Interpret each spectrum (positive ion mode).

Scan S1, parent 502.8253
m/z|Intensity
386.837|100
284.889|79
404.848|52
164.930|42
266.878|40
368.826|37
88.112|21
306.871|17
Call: Reads as inorganic or metal-containing ion. (p = 0.80).

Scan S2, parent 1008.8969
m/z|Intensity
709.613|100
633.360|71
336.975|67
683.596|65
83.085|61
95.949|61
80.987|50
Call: Ion C65H118NO6+, likely [M+NH4]+ of C65H114O6; structure open. Some main peaks are unassigned, so the spectrum may be mixed.

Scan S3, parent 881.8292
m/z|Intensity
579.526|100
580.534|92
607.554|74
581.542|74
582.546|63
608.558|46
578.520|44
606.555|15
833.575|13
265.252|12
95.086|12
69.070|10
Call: Fragments with one fitting formula: 95.086 C7H11+, 69.070 C5H9+.

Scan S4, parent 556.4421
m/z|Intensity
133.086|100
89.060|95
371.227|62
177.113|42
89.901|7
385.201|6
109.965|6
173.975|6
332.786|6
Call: Likely Octaethylene glycol monododecyl ether, CCCCCCCCCCCCOCCOCCOCCOCCOCCOCCOCCOCCO or a close isomer (C28H58O9, [M+NH4]+). (p = 0.75).
Peaks:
  89.060 C4H9O2+
  133.086 C6H13O3+
  177.113 C8H17O4+
  371.227 C16H35O9+
Chance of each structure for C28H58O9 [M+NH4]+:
  0.75 Octaethylene glycol monododecyl ether, CCCCCCCCCCCCOCCOCCOCCOCCOCCOCCOCCOCCO
  0.25 other

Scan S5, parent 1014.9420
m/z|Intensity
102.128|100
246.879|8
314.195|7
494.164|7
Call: Tentative composition C65H124NO6+. (p = 0.81).
Peaks:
  314.195 C16H28NO5+

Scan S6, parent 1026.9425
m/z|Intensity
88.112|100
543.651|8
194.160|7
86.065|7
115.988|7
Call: Tentative composition C66H124NO6+. (p = 0.81).

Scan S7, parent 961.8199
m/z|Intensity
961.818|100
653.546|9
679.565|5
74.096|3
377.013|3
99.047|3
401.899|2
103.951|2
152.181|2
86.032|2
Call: Composition C61H110NaO6+; not identified further. This ion alone may not settle the call.

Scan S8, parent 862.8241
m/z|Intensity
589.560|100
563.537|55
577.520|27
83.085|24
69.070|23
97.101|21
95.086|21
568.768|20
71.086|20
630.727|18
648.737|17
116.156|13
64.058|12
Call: Tentative composition C55H108NO5+. This ion alone may not settle the call.

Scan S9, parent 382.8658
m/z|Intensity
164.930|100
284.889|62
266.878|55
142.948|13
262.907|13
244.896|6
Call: Reads as inorganic or metal-containing ion. (p = 0.80).

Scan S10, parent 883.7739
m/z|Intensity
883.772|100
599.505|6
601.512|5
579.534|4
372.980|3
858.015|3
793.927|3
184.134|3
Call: Composition C55H104NaO6+; not identified further. This ion alone may not settle the call.

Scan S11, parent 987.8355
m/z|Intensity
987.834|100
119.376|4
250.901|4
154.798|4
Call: Composition C63H112NaO6+; not identified further. This ion alone may not settle the call.

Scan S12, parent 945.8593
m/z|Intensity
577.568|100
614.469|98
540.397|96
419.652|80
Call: Composition C59H113N2O6+; not identified further. This ion alone may not settle the call. Some main peaks are unassigned, so the spectrum may be mixed.

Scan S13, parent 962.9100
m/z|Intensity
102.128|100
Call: Tentative composition C61H120NO6+. (p = 0.72).

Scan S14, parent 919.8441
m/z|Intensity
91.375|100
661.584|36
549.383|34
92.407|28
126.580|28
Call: Composition C57H111N2O6+; not identified further. This ion alone may not settle the call. Some main peaks are unassigned, so the spectrum may be mixed.

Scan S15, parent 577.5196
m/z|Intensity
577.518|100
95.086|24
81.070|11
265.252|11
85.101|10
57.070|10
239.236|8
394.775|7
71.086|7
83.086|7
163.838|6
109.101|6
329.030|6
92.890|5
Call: Ion C37H69O4+, likely [M+H-H2O]+ of C37H70O5; structure open. (p = 0.77).
Peaks:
  57.070 C4H9+
  71.086 C5H11+
  81.070 C6H9+
  83.086 C6H11+
  85.101 C6H13+
  95.086 C7H11+
  109.101 C8H13+
  239.236 C16H31O+
  265.252 C18H33O+
  577.518 C37H69O4+ precursor

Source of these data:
Species: Homo sapiens
Mass spectrometer: Thermo Q Exactive Orbitrap
Material: LNCaP AI cells
Strain: LNCaP AI
Method: positive polarity, reversed-phase C18
Extract: butanol-methanol (1:1)
This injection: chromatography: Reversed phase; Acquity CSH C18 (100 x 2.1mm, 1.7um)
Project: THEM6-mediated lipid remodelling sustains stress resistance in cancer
